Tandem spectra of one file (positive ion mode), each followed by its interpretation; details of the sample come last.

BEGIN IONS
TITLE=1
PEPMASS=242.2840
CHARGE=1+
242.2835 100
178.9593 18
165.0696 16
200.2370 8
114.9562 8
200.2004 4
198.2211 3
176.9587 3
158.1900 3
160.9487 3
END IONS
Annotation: Tentative composition C16H36N+. tR 41.2 min.

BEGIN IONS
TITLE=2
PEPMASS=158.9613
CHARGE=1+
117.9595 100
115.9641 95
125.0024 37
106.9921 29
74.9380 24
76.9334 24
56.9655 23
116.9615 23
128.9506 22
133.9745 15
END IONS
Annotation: Likely inorganic or metal-containing ion. tR 41.2 min.

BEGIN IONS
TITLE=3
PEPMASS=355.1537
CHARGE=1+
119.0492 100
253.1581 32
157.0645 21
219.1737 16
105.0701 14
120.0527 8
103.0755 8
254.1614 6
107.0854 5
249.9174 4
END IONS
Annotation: Tentative composition C21H23O5+. This spectrum alone may not be enough to confirm it. tR 41.2 min.
Candidates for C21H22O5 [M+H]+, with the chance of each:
COc1cc(OC)c2cc1CCC(=O)CCCC(=O)c1ccc(O)c-2c1, p=0.16
something else, p=0.84
Annotated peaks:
103.0755 C5H11O2+
105.0701 C8H9+
107.0854 C8H11+
119.0492 C8H7O+
157.0645 C11H9O+
253.1581 C18H21O+

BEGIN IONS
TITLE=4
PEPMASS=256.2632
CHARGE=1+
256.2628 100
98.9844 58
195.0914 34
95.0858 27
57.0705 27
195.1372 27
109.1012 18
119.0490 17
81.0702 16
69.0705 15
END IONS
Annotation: Tentative composition C16H34NO+. tR 41.2 min.

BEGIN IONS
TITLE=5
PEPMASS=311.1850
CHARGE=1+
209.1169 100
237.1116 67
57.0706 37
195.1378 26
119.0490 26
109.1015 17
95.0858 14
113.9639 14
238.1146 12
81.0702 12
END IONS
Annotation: Tentative composition C17H27O5+. tR 41.2 min.
Annotated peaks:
57.0706 C4H9+
81.0702 C6H9+
95.0858 C7H11+
109.1015 C8H13+
119.0490 C8H7O+
195.1378 C12H19O2+
209.1169 C12H17O3+
237.1116 C13H17O4+ (loss of C4H10O)

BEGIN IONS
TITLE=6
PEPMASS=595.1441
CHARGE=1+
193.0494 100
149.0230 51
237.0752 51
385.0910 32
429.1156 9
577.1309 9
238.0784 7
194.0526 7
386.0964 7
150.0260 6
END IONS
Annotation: [M+H]+ of C30H26O13; a weak lead is O=C(O)c1ccc(C(=O)OCCOC(=O)c2ccc(C(=O)OCCOC(=O)c3ccc(C(=O)OCCO)cc3)cc2)cc1 or something close to it. tR 41.2 min.
Candidates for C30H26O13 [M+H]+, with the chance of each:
O=C(O)c1ccc(C(=O)OCCOC(=O)c2ccc(C(=O)OCCOC(=O)c3ccc(C(=O)OCCO)cc3)cc2)cc1, p=0.47
something else, p=0.53
Annotated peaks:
149.0230 C8H5O3+
193.0494 C10H9O4+
237.0752 C12H13O5+
385.0910 C20H17O8+

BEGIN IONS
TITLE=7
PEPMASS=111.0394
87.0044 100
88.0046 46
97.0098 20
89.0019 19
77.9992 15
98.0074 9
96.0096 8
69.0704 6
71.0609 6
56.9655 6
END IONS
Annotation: No formula scored well. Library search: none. tR 41.3 min.

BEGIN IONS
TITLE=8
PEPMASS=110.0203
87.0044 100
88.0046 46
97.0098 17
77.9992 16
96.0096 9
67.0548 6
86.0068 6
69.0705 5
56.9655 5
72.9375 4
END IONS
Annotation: Likely magnesium adduct ion: MgC2H4N3O+. tR 41.3 min.

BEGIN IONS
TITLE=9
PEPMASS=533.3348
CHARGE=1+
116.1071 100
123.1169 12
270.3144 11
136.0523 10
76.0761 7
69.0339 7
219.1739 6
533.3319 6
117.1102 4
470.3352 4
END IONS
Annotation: Small ions: 123.1169 C9H15+, 116.1071 C6H14NO+, 76.0761 C3H10NO+, 69.0339 C4H5O+. Ranked ion formulas (unconfirmed): C26H50N2O7P+, score 0.44. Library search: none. tR 41.3 min.

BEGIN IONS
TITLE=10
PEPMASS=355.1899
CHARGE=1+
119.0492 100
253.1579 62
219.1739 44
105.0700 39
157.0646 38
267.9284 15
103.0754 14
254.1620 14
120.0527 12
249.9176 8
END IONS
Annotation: C22H27O4+; most likely C22H26O4 as [M+H]+. No structure assigned. Likely class: Steroids and steroid derivatives. tR 41.3 min.
Candidates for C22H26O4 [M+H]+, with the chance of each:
CC(=O)Oc1ccc2c(c1)C=CC1C2CCC2(C)C(OC(C)=O)CCC12 (in silico), p=0.11
something else, p=0.89
Annotated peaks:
103.0754 C5H11O2+
105.0700 C8H9+
119.0492 C8H7O+
157.0646 C11H9O+
219.1739 C15H23O+

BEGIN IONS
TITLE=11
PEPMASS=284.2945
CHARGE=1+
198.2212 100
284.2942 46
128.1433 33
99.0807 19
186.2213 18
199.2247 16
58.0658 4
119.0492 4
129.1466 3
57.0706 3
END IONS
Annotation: C18H38NO+; most likely C18H37NO as [M+H]+. No structure assigned. tR 41.3 min.
Annotated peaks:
58.0658 C3H8N+
99.0807 C6H11O+
128.1433 C8H18N+
186.2213 C12H28N+ (loss of C6H10O)
198.2212 C13H28N+ (loss of C5H10O)
284.2942 C18H38NO+ (precursor)

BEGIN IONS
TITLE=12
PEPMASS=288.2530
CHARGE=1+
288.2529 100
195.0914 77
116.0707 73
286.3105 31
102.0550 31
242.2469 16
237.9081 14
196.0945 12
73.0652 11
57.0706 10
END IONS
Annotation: Tentative composition C16H34NO3+. tR 41.3 min.

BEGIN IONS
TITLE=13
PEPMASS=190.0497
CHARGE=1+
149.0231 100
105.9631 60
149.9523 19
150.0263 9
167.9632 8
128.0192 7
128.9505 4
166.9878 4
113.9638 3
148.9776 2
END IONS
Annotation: Tentative composition C10H8NO3+. tR 41.3 min.
Annotated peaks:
149.0231 C8H5O3+ (loss of C2H3N)

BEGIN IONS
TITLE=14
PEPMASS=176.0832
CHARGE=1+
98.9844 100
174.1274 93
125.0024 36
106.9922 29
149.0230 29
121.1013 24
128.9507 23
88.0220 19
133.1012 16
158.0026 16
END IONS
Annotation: No formula scored well. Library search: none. tR 41.3 min.

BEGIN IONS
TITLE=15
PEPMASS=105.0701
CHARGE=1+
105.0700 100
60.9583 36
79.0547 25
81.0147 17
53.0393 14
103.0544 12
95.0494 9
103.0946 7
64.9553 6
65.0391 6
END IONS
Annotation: The ion is C8H9+. tR 41.3 min.

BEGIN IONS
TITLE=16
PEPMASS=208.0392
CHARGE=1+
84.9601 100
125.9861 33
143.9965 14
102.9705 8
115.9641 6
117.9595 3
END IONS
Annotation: Likely calcium adduct ion: CaC7H10N3O2+. tR 41.3 min.

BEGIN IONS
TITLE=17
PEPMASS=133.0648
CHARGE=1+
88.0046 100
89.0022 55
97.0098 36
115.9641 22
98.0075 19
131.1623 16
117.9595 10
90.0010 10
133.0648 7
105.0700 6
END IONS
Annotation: Tentative composition C9H9O+. This spectrum alone may not be enough to confirm it. Much of the strong signal is not assigned to this ion. tR 41.3 min.

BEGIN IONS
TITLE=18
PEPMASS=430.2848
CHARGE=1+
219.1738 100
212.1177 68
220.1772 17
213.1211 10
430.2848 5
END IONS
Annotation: Tentative composition C28H36N3O+. tR 41.3 min.
Candidates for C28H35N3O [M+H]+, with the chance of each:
CC(C)(C)c1cc(CNC(=Nc2ccccc2)Nc2ccccc2)cc(C(C)(C)C)c1O (in silico), p=0.13
something else, p=0.87
Annotated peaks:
212.1177 C13H14N3+
219.1738 C15H23O+
430.2848 C28H36N3O+ (precursor)

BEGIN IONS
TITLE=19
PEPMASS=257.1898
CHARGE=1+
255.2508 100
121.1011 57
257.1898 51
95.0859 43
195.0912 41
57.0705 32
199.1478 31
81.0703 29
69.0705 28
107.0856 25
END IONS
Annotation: Tentative composition C18H25O+. tR 41.3 min.
Candidates, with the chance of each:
CC(=O)C=CC=C(C)C=CC1C(C)=CC(O)CC1(C)C as [M+H-H2O]+, p=0.14
CC12C=CC=C1C1COC34CC3CCC4(C)C1CC2 as [M+H]+, p=0.08
something else, p=0.78
Annotated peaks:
57.0705 C4H9+
69.0705 C5H9+
81.0703 C6H9+
95.0859 C7H11+
107.0856 C8H11+
121.1011 C9H13+
199.1478 C15H19+ (loss of C3H6O)
257.1898 C18H25O+ (precursor)

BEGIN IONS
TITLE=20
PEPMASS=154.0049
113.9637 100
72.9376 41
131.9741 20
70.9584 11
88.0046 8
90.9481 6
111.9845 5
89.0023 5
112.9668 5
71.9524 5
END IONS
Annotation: Likely inorganic or metal-containing ion. tR 41.3 min.

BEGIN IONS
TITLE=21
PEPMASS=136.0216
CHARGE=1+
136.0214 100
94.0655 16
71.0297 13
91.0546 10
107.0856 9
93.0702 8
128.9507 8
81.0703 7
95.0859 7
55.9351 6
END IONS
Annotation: Tentative composition C7H6NS+. This spectrum alone may not be enough to confirm it. tR 41.4 min.

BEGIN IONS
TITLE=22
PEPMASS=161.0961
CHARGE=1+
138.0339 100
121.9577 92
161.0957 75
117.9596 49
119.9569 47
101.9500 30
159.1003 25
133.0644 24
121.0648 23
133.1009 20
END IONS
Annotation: Tentative composition C11H13O+. May be an in-source fragment. Much of the strong signal is not assigned to this ion. tR 41.4 min.

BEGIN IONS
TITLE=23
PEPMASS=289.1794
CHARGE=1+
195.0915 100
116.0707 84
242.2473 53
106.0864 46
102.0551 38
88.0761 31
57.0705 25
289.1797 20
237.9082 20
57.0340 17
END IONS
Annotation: The ion is C18H25O3+. Another ion of the same compound would help confirm this. tR 41.4 min.

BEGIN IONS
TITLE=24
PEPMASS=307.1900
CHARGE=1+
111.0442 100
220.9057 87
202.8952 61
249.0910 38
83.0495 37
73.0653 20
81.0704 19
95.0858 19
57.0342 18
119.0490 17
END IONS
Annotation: Small ions: 111.0442 C6H7O2+, 95.0858 C7H11+, 83.0495 C5H7O+, 81.0704 C6H9+, 73.0653 C4H9O+. No formula scored well. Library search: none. tR 41.4 min.

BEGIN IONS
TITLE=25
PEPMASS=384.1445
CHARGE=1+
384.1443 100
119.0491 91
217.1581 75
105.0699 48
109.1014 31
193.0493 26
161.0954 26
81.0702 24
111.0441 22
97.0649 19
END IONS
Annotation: Small ions: 111.0441 C6H7O2+, 109.1014 C8H13+, 105.0699 C8H9+, 97.0649 C6H9O+, 81.0702 C6H9+. No formula scored well. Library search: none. tR 41.4 min.

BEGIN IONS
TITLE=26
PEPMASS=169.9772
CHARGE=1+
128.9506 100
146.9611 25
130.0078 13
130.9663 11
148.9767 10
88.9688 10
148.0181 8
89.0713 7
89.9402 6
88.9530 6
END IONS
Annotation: Likely inorganic or metal-containing ion. tR 41.4 min.

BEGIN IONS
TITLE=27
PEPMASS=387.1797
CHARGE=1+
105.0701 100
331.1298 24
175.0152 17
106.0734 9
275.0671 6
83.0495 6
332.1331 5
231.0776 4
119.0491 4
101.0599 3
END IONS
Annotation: C22H27O6+; most likely C22H26O6 as [M+H]+. No structure assigned. tR 41.4 min.
Candidates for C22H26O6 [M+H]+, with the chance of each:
Cc1ccc(C2OC3COC(c4ccc(C)cc4)OC3C(C(O)CO)O2)cc1, p=0.50
Cc1ccc(C2OCC(C(O)C(O)C3COC(c4ccc(C)cc4)O3)O2)cc1, p=0.04
something else, p=0.46
Annotated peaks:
83.0495 C5H7O+
105.0701 C8H9+

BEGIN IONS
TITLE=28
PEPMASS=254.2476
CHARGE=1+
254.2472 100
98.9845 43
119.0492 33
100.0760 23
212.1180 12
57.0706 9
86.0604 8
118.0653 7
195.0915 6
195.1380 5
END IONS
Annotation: Small ions: 100.0760 C5H10NO+, 86.0604 C4H8NO+. No formula scored well. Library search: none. tR 41.5 min.

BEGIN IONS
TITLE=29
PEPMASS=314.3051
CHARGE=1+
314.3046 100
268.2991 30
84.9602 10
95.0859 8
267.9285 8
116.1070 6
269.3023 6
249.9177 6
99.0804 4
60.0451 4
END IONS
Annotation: The ion is C19H40NO2+. tR 41.5 min.

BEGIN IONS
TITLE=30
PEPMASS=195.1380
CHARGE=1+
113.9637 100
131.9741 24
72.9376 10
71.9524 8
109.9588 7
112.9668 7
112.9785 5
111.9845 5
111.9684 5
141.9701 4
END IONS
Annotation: C12H19O2+; most likely C12H18O2 as [M+H]+. No structure assigned. Much of the strong signal is not assigned to this ion. tR 41.5 min.

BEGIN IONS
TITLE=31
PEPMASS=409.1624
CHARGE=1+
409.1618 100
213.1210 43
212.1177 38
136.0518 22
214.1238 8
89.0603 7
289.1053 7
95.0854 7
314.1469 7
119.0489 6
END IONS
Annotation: C22H26NaO6+; most likely C22H26O6 as [M+Na]+. No structure assigned. Another ion of the same compound would help confirm this. tR 41.5 min.
Annotated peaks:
95.0854 C7H11+
119.0489 C8H7O+
136.0518 C8H8O2+•
212.1177 C13H17NaO+•
289.1053 C14H18NaO5+
409.1618 C22H26NaO6+ (precursor)

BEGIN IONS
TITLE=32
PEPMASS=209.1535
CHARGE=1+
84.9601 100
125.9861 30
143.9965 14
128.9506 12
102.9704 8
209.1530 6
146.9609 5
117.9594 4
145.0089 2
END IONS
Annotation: Tentative composition C13H21O2+. This spectrum alone may not be enough to confirm it. Much of the strong signal is not assigned to this ion. tR 41.5 min.

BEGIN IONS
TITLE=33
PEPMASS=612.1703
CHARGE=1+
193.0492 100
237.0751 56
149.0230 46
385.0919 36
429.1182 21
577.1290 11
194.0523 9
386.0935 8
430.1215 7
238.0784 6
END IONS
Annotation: [M+NH4]+ of C30H26O13; a weak lead is O=C(O)c1ccc(C(=O)OCCOC(=O)c2ccc(C(=O)OCCOC(=O)c3ccc(C(=O)OCCO)cc3)cc2)cc1 or something close to it. Likely class: Carboxylic acids and derivatives. tR 41.5 min.
Candidates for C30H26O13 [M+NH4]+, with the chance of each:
O=C(O)c1ccc(C(=O)OCCOC(=O)c2ccc(C(=O)OCCOC(=O)c3ccc(C(=O)OCCO)cc3)cc2)cc1, p=0.26
something else, p=0.74
Annotated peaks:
149.0230 C8H5O3+
193.0492 C10H9O4+
237.0751 C12H13O5+
385.0919 C20H17O8+
429.1182 C22H21O9+

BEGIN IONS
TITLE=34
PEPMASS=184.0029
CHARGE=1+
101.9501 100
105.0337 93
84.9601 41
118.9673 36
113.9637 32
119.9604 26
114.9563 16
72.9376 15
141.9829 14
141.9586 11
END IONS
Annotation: Likely inorganic or metal-containing ion. tR 41.5 min.

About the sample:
Organism or sample type: Nelumbo nucifera
Mass spectrometer: Q Exactive
Study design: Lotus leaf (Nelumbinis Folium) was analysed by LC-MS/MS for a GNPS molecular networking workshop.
Method: Q Exactive
Material: leaf
Data set: Workshop molecular network
Accession: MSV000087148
